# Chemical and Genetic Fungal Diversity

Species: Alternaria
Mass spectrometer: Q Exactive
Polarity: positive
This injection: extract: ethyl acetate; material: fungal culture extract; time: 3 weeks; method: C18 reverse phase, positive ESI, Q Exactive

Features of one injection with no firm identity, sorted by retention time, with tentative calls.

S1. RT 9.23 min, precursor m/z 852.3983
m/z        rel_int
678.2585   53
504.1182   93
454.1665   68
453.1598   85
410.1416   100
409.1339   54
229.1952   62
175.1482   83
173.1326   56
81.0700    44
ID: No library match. No formula scored well. By mass alone: 173.1326 C13H17+, 81.0700 C6H9+.

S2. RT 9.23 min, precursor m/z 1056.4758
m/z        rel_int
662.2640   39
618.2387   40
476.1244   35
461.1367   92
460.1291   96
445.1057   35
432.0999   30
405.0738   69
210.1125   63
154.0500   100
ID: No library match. No formula scored well. By mass alone: 154.0500 C7H8NO3+.

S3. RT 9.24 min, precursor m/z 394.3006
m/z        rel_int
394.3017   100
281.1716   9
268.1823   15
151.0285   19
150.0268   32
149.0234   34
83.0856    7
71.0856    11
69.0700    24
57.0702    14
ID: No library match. No formula scored well. By mass alone: 83.0856 C6H11+, 71.0856 C5H11+, 69.0700 C5H9+, 57.0702 C4H9+.
